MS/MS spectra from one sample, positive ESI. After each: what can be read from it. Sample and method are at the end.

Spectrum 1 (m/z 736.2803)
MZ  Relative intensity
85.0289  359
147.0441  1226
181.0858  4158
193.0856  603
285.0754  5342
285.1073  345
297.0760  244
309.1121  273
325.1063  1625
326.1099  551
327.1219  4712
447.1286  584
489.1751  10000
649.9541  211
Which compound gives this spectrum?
Ion formula probably C35H46NO16+. Estimated probability 0.68. Elutes at 233 s.

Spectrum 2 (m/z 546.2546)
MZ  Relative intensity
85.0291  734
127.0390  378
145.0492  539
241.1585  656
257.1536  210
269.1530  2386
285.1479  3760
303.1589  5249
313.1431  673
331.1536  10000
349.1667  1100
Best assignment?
Fragment formulas: 303.1589 C18H23O4+, 285.1479 C18H21O3+, 269.1530 C18H21O2+, 85.0291 C4H5O2+. Ion formula probably C25H40NO12+. Estimated probability 0.61. Elutes at 237 s.
Chance of each structure for C25H36O12 [M+NH4]+: CC12C(=O)OC3(CCC1O)C1CCC4CC1(CC4(O)COC1OC(CO)C(O)C(O)C1O)C(C(=O)O)C32, p=13%; not listed, p=87%

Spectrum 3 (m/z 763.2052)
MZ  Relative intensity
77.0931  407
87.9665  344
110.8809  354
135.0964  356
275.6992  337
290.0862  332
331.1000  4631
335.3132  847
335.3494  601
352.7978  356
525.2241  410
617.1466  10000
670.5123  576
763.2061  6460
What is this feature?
Precursor loses C6H10O4 to 617.1466. Fragment formulas: 617.1466 C27H30NaO15+, 331.1000 C12H20NaO9+. Tentatively CC1OC(Oc2c(-c3ccc(O)cc3)oc3cc(OC4OC(CO)C(O)C(O)C4OC4OC(C)C(O)C(O)C4O)cc(O)c3c2=O)C(O)C(O)C1O or a related isomer (C33H40O19, [M+Na]+). Estimated probability 0.50. Elutes at 241 s.
Chance of each structure for C33H40O19 [M+Na]+: Grosvenorine, CC1OC(Oc2c(-c3ccc(O)cc3)oc3cc(OC4OC(C)C(O)C(O)C4OC4OC(CO)C(O)C(O)C4O)cc(O)c3c2=O)C(O)C(O)C1O, p=16%; CC1OC(Oc2c(-c3ccc(O)cc3)oc3cc(OC4OC(CO)C(O)C(O)C4OC4OC(C)C(O)C(O)C4O)cc(O)c3c2=O)C(O)C(O)C1O, p=15%; CC1OC(OCC2OC(Oc3c(-c4ccc(O)cc4)oc4cc(C5OC(CO)C(O)C(O)C5O)cc(O)c4c3=O)C(O)C(O)C2O)C(O)C(O)C1O, p=11%; CC1OC(Oc2cc(O)c3c(=O)c(O)c(-c4ccc(OC5C(CO)OC(OC6C(C)OC(O)C(O)C6O)C(O)C5O)cc4)oc3c2)C(O)C(O)C1O, p=6%; not listed, p=52%

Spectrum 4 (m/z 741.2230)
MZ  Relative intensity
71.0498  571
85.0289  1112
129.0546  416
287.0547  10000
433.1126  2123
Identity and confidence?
Tentatively CC1OC(Oc2c(-c3ccc(O)cc3)oc3cc(OC4OC(CO)C(O)C(O)C4OC4OC(C)C(O)C(O)C4O)cc(O)c3c2=O)C(O)C(O)C1O or a related isomer (C33H40O19, [M+H]+). Class: Flavonoids. Estimated probability 0.53. Elutes at 242 s.
Chance of each structure for C33H40O19 [M+H]+: Kaempferol-3-Glucoside-2''-Rhamnoside-7-Rhamnoside, CC1OC(Oc2cc(O)c3c(=O)c(OC4OC(CO)C(O)C(O)C4OC4OC(C)C(O)C(O)C4O)c(-c4ccc(O)cc4)oc3c2)C(O)C(O)C1O, p=16%; CC1OC(Oc2cc(O)c3c(=O)c(OC4OC(C)C(O)C(O)C4OC4OC(CO)C(O)C(O)C4O)c(-c4ccc(O)cc4)oc3c2)C(O)C(O)C1O, p=10%; CC1OC(Oc2c(-c3ccc(O)cc3)oc3cc(OC4OC(CO)C(O)C(O)C4OC4OC(C)C(O)C(O)C4O)cc(O)c3c2=O)C(O)C(O)C1O, p=9%; CC1OC(Oc2cc(O)c3c(=O)c(OC4OC(C)C(OC5OC(CO)C(O)C(O)C5O)C(O)C4O)c(-c4ccc(O)cc4)oc3c2)C(O)C(O)C1O, p=8%; not listed, p=57%

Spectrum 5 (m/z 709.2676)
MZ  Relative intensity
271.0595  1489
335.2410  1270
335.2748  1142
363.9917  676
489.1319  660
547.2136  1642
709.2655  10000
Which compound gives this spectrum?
Peaks explained: 547.2136 C26H36NaO11+, 271.0595 C15H11O5+. Likely Secoisolariciresinol diglucoside, COc1cc(CC(COC2OC(CO)C(O)C(O)C2O)C(COC2OC(CO)C(O)C(O)C2O)Cc2ccc(O)c(OC)c2)ccc1O or a close isomer (C32H46O16, [M+Na]+). Estimated probability 0.77. Elutes at 242 s.
Chance of each structure for C32H46O16 [M+Na]+: Secoisolariciresinol diglucoside, COc1cc(CC(COC2OC(CO)C(O)C(O)C2O)C(COC2OC(CO)C(O)C(O)C2O)Cc2ccc(O)c(OC)c2)ccc1O, p=77%; not listed, p=23%

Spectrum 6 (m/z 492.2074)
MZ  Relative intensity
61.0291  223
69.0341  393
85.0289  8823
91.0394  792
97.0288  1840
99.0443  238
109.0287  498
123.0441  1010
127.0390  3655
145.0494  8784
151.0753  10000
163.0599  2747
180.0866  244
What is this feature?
Likely C=CCc1ccc(OC2OC(COC3OC(CO)C(O)C(O)C3O)C(O)C(O)C2O)c(O)c1 or a close isomer (C21H30O12, [M+NH4]+). Class: Organooxygen compounds. Estimated probability 0.82. Elutes at 246 s.

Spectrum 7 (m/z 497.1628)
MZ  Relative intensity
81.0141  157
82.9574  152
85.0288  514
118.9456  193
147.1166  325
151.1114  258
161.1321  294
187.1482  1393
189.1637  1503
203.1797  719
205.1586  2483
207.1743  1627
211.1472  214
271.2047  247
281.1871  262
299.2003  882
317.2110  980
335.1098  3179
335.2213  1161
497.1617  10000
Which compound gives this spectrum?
Precursor loses C6H10O5 to 335.1098. Ion formula probably C21H30NaO12+. This scan alone may not settle the call. Estimated probability 0.86. Elutes at 247 s.

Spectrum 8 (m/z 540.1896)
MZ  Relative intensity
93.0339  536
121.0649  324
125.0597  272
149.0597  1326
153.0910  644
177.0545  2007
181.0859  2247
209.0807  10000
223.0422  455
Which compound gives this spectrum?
Fragments with one fitting formula: 153.0910 C9H13O2+, 93.0339 C6H5O+. Ranked ion formulas (unconfirmed): C25H34NO10S+ (100% of fragment height). Elutes at 251 s.

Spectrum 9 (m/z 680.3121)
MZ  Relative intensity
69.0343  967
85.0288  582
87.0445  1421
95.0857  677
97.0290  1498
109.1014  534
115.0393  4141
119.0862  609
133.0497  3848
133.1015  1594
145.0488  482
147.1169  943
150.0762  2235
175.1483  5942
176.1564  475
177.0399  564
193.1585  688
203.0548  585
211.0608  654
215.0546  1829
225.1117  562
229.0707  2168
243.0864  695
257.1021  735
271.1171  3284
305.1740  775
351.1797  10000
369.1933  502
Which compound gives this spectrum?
Ion formula probably C30H50NO16+. Estimated probability 0.85. Elutes at 254 s.

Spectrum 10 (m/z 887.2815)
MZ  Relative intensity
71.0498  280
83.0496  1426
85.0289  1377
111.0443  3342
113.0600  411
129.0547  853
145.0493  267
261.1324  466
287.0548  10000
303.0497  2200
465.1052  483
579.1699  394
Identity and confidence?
Tentatively Astrasikokioside I, CC1OC(OCC2OC(Oc3c(-c4ccc(O)cc4)oc4cc(OC5OC(C)C(O)C(O)C5O)cc(O)c4c3=O)C(OC3OC(C)C(O)C(O)C3O)C(O)C2O)C(O)C(O)C1O or a related isomer (C39H50O23, [M+H]+). Class: Flavonoids. Estimated probability 0.52. Elutes at 256 s.

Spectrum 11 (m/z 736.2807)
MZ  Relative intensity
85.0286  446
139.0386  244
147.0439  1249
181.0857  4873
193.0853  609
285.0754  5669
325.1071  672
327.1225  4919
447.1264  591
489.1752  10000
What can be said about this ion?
Ion formula probably C35H46NO16+. Estimated probability 0.68. Elutes at 257 s.

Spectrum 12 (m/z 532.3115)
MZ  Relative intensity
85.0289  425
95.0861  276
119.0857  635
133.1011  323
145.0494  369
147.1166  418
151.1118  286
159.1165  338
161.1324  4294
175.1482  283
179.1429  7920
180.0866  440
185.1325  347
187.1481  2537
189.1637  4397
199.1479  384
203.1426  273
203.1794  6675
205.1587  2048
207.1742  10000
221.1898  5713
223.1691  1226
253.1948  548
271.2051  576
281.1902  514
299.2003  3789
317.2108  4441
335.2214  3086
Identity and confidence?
Assigned ions: 207.1742 C14H23O+, 179.1429 C12H19O+. C26H46NO10+; most likely C26H42O10 as [M+NH4]+. No structure assigned. Estimated probability 0.85. Elutes at 264 s.

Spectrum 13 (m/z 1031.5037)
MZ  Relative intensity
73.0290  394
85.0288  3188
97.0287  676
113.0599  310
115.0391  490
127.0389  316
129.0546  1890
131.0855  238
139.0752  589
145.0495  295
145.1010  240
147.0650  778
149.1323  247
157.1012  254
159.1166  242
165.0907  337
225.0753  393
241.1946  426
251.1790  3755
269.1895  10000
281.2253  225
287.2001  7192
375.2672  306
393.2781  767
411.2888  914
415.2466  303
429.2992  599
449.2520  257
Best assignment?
Fragments: 411.2888 C27H39O3+, 393.2781 C27H37O2+, 147.0650 C6H11O4+, 85.0288 C4H5O2+. Tentatively Ruscoside, C=C(CCC1(O)OC2CC3C4CC=C5CC(OC6OCC(O)C(O)C6OC6OC(C)C(O)C(OC7OC(CO)C(O)C(O)C7O)C6O)CC(O)C5(C)C4CCC3(C)C2C1C)COC1OC(CO)C(O)C(O)C1O or a related isomer (C50H80O23, [M+H-H2O]+). Class: Steroids and steroid derivatives. Estimated probability 0.51. Elutes at 266 s.

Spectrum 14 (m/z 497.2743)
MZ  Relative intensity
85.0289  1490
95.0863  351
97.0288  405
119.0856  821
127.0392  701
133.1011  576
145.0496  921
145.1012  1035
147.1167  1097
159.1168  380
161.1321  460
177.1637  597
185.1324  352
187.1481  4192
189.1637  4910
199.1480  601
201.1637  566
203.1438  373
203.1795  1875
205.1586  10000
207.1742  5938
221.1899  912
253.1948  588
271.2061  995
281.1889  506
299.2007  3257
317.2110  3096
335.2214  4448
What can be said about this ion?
Precursor loses C6H10O5 to 335.2214, C6H12O6 to 317.2110. C26H41O9+; most likely C26H40O9 as [M+H]+. No structure assigned. Estimated probability 0.76. Elutes at 267 s.

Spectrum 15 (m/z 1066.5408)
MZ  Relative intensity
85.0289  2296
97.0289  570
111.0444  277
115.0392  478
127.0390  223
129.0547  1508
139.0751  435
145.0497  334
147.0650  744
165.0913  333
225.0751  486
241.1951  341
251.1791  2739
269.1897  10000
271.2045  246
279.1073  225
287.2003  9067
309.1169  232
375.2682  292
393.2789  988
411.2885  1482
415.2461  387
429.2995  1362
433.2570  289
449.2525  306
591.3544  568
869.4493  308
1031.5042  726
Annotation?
Tentatively C=C(CCC1(O)OC2CC3C4CC=C5CC(O)CC(OC6OCC(O)C(O)C6OC6OC(C)C(O)C(OC7OC(CO)C(O)C(O)C7O)C6O)C5(C)C4CCC3(C)C2C1C)COC1OC(CO)C(O)C(O)C1O or a related isomer (C50H80O23, [M+NH4]+). Class: Steroids and steroid derivatives. Estimated probability 0.52. Elutes at 267 s.

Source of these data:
Species: Arisaema triphyllum
Mass spectrometer: Orbitrap Fusion
This injection: material: flower; setting: botanical garden, adult live plants
Project: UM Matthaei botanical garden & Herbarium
